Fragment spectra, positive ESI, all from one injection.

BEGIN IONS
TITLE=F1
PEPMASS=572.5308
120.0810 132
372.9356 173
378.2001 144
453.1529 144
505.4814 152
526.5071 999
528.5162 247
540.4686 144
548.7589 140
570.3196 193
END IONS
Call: By mass alone: 120.0810 C8H10N+. It comes off at 2.0 min.

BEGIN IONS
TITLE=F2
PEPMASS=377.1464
86.0984 42
117.0515 26
172.0841 52
190.1309 32
200.0831 34 C11H10N3O+
215.9909 26
216.0754 62 C8H12N2O5+•
243.0901 257 C14H13NO3+•
359.1340 28
377.1452 999 precursor
END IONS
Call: [M+H]+ of C17H20N4O6; best candidate, uncertain: Riboflavin, Cc1cc2nc3c(=O)[nH]c(=O)nc-3n(CC(O)C(O)C(O)CO)c2cc1C. Likely class: Pteridines and derivatives. It comes off at 2.0 min.
Chance of each structure for C17H20N4O6 [M+H]+: Riboflavin, Cc1cc2nc3c(=O)[nH]c(=O)nc-3n(CC(O)C(O)C(O)CO)c2cc1C 0.58 | Cc1ccc2c(nc3c(=O)[nH]c(=O)nc-3n2CC(O)C(O)C(O)CO)c1C 0.08 | C=c1nc2c(c(=O)[nH]1)=Nc1cc(C)c(O)cc1N2CC(O)C(O)C(O)CO 0.04 | something else 0.30

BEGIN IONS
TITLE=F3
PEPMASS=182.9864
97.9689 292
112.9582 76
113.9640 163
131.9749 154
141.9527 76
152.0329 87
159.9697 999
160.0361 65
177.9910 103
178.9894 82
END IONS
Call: Likely inorganic or metal-containing ion. It comes off at 2.1 min.

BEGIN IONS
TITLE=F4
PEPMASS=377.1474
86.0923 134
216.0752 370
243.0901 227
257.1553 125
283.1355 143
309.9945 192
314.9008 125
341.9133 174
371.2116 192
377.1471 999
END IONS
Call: The ion is C17H21N4O6+. This scan alone may not settle the call. It comes off at 2.1 min.

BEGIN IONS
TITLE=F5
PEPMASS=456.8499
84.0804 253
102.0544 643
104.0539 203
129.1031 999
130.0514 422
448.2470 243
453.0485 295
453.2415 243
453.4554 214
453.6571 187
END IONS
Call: By mass alone: 129.1031 C6H13N2O+, 84.0804 C5H10N+. It comes off at 2.2 min.

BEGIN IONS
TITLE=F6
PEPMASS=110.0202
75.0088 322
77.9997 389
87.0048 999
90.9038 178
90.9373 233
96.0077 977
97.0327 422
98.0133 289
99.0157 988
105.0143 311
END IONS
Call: Probably not a sample metabolite as such: magnesium adduct ion, MgC2H4N3O+. This scan alone may not settle the call. It comes off at 2.2 min.

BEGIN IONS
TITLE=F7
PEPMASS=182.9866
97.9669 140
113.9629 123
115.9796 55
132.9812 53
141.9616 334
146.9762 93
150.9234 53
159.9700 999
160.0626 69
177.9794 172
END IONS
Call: Likely inorganic or metal-containing ion. It comes off at 2.3 min.

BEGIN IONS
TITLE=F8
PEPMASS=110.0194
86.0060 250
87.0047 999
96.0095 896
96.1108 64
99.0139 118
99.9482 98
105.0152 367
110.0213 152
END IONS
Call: Probably not a sample metabolite as such: magnesium adduct ion, MgC2H7O2Na+. This scan alone may not settle the call. It comes off at 2.3 min.

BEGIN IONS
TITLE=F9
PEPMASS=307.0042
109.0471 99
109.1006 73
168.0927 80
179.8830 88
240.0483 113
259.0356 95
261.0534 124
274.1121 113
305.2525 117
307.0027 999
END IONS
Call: The ion is C10H9ClN4NaO2S+. Another ion of the same compound would help confirm this. It comes off at 2.5 min.

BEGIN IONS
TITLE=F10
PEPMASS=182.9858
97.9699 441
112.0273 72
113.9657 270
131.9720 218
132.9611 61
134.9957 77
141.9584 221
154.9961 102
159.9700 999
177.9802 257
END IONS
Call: Likely inorganic or metal-containing ion. It comes off at 2.5 min.

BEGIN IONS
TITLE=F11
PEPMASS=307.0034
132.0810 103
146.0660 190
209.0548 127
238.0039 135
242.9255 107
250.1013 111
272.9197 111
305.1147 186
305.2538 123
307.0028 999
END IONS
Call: The ion is C10H9ClN4NaO2S+. Another ion of the same compound would help confirm this. It comes off at 2.5 min.

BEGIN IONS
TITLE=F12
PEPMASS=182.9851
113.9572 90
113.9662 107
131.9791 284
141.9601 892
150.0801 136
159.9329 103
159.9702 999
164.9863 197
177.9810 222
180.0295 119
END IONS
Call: Likely inorganic or metal-containing ion. It comes off at 2.6 min.

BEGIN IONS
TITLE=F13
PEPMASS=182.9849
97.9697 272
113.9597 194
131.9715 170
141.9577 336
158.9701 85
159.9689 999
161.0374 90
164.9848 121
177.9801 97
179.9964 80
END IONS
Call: Likely inorganic or metal-containing ion. It comes off at 2.6 min.

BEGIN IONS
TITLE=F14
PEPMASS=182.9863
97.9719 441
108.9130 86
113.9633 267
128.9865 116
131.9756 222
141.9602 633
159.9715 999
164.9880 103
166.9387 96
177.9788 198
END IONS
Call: Likely inorganic or metal-containing ion. It comes off at 2.6 min.

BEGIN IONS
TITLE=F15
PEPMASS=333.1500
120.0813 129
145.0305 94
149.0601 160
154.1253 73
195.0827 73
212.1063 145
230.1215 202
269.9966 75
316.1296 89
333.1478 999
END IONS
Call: By mass alone: 120.0813 C8H10N+. It comes off at 2.7 min.

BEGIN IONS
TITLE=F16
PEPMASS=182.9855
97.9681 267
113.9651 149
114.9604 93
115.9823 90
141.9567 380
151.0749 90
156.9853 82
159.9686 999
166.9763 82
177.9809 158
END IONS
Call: Likely inorganic or metal-containing ion. It comes off at 2.8 min.

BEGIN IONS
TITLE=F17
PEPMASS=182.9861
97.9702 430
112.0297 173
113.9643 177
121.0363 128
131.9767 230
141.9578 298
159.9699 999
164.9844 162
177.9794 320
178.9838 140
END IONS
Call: Likely inorganic or metal-containing ion. It comes off at 2.8 min.

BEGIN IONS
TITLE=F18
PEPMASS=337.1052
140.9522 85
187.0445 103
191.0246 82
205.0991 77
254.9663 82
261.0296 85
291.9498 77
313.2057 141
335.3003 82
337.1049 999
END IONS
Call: Best ion formula, uncertain: C18H18NaO5+. Another ion of the same compound would help confirm this. It comes off at 2.8 min.

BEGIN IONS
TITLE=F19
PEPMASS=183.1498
113.9647 165
118.9443 48
141.9574 59
156.0664 45
156.1390 999 C9H18NO+
159.8972 55
159.9702 526
160.9716 45
161.0056 62
183.1508 839 precursor
END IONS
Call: Ion C10H19N2O+, likely [M+H]+ of C10H18N2O; structure open. It comes off at 3.1 min.

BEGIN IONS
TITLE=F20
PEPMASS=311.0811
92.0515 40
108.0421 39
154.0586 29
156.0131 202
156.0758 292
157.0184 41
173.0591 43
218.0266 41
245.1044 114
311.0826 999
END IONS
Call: The ion is C12H15N4O4S+. This scan alone may not settle the call. It comes off at 3.3 min.

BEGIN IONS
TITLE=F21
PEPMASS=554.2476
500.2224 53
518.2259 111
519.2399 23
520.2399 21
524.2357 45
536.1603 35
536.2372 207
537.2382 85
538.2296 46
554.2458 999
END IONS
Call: Neutral losses: H2O to 536.2372, CH2O to 524.2357, 2 H2O to 518.2259. It comes off at 3.5 min.

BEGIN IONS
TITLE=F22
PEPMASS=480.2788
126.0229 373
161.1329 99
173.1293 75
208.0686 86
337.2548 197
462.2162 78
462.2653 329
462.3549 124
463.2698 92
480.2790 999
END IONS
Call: The ion is C26H42NO5S+. May be an in-source fragment. It comes off at 3.5 min.

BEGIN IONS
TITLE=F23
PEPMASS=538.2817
148.0040 999
484.2519 234
498.4900 76
502.2620 342
518.2253 80
520.2732 196 C26H43NNaO6S+
521.2746 95
522.2693 83
536.4416 76
538.2844 789 precursor
END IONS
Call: Tentatively Taurocholic acid, CC(CCC(=O)NCCS(=O)(=O)O)C1CCC2C3C(O)CC4CC(O)CCC4(C)C3CC(O)C12C or a related isomer (C26H45NO7S, [M+Na]+). Likely class: Steroids and steroid derivatives. It comes off at 3.6 min.

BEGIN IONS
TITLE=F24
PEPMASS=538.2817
148.0051 697 C2H7NNaO3S+
482.2726 85 C26H42O6S+•
484.2437 97
498.4937 159
502.2632 372
503.2628 160
507.5008 120
520.2731 339 C26H43NNaO6S+
536.4357 173
538.2792 999 precursor
END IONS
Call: Tentatively Taurocholic acid, CC(CCC(=O)NCCS(=O)(=O)O)C1CCC2C3C(O)CC4CC(O)CCC4(C)C3CC(O)C12C or a related isomer (C26H45NO7S, [M+Na]+). Likely class: Steroids and steroid derivatives. It comes off at 3.6 min.

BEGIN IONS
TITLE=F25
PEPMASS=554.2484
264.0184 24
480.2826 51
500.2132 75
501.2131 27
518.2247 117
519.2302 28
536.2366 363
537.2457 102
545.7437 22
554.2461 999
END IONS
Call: Neutral losses: H2O to 536.2366. Ranked ion formulas (unconfirmed): C30H34F2N3O5+ (score 0.17, explains 72%). It comes off at 3.6 min.

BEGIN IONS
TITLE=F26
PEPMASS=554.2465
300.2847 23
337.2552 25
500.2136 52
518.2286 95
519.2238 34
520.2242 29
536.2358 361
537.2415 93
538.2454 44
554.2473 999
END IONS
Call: Neutral losses: H2O to 536.2358, 3 H2O to 500.2136. It comes off at 3.7 min.

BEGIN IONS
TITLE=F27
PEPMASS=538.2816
148.0045 666 C2H7NNaO3S+
413.2656 103 C24H38NaO4+
484.2542 62
502.2607 187
503.2635 82
518.2308 57
520.2728 225 C26H43NNaO6S+
521.2673 65
536.2334 98
538.2825 999 precursor
END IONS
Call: Ion C26H45NNaO7S+, likely [M+Na]+ of C26H45NO7S; structure open. Likely class: Steroids and steroid derivatives. It comes off at 3.7 min.
Chance of each structure for C26H45NO7S [M+Na]+: taurohyocholic acid, CC(CCC(=O)NCCS(=O)(=O)O)C1CCC2C3C(O)C(O)C4CC(O)CCC4(C)C3CCC12C 0.30 | CC(CCC(=O)NCCS(=O)(=O)O)C1CCC2C3C(O)CC4CC(O)CCC4(C)C3C(O)CC12C 0.04 | CC(CCC(=O)NCCS(=O)(=O)O)C1CCC2C3CC(O)C4CC(O)CCC4(C)C3CC(O)C12C 0.04 | something else 0.62

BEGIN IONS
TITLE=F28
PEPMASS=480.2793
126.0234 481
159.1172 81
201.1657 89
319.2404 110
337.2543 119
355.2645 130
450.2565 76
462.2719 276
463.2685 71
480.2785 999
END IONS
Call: The ion is C26H42NO5S+. May be an in-source fragment. It comes off at 3.7 min.

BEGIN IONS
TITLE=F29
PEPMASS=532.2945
126.0186 165 C5H4NO3+
197.1363 118 C12H21S+
253.1600 100 C18H21O+
307.2435 130 C23H31+
478.2606 999
479.2655 429
480.2687 205
496.2762 304 C26H42NO6S+
497.2744 155
514.2836 264 C26H44NO7S+
END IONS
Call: Tentatively CC(CC(O)C(=O)NCCS(=O)(=O)O)C1CCC2C3C(O)CC4CC(O)CCC4(C)C3CC(O)C12C or a related isomer (C26H45NO8S, [M+H]+). Likely class: Steroids and steroid derivatives. It comes off at 3.7 min.
Chance of each structure for C26H45NO8S [M+H]+: CC(CC(O)C(=O)NCCS(=O)(=O)O)C1CCC2C3C(O)CC4CC(O)CCC4(C)C3CC(O)C12C 0.16 | CC(CC(O)C(=O)NCCS(=O)(=O)O)C1CC(O)C2C3C(O)CC4CC(O)CCC4(C)C3CCC12C 0.03 | something else 0.81

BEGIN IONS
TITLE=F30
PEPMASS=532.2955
126.0221 93 C2H8NO3S+
199.1455 68
460.2537 104 C26H38NO4S+
478.2637 999 C26H40NO5S+
479.2637 233
480.2650 88
496.2762 404 C26H42NO6S+
514.2817 283
515.2896 66
532.2921 170 precursor
END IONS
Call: Tentatively CC(CC(O)C(=O)NCCS(=O)(=O)O)C1CCC2C3C(O)CC4CC(O)CCC4(C)C3CC(O)C12C or a related isomer (C26H45NO8S, [M+H]+). It comes off at 3.8 min.
Chance of each structure for C26H45NO8S [M+H]+: CC(CC(O)C(=O)NCCS(=O)(=O)O)C1CCC2C3C(O)CC4CC(O)CCC4(C)C3CC(O)C12C 0.16 | CC(CC(O)C(=O)NCCS(=O)(=O)O)C1CC(O)C2C3C(O)CC4CC(O)CCC4(C)C3CCC12C 0.03 | something else 0.81

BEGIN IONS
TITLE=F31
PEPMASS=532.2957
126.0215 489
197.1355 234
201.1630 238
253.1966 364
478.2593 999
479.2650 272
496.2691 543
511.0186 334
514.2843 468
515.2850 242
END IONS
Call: Best ion formula, uncertain: C26H46NO8S+. It comes off at 3.8 min.

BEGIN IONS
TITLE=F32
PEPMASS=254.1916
134.0934 34
148.9880 29
158.9171 32
159.0603 34
182.0885 29
189.8143 39
224.1430 375 C16H18N+
225.1590 37
232.1179 37
254.1908 999 precursor
END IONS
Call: Best ion formula, uncertain: C18H24N+. This scan alone may not settle the call. It comes off at 3.8 min.

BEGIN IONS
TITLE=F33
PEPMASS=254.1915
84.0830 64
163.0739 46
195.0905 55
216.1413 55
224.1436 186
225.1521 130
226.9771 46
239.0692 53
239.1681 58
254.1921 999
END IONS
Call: Best ion formula, uncertain: C18H24N+. It comes off at 3.9 min.

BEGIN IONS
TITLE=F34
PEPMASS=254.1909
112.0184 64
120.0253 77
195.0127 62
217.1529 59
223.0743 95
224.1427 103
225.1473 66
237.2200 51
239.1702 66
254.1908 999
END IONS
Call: Best ion formula, uncertain: C18H24N+. It comes off at 3.9 min.

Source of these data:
Sample origin: Mus musculus
Mass spectrometer: maXis
Material: small intestine
Data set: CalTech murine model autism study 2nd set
Keywords: mouse, autism, fecal, brain, placenta, intestine
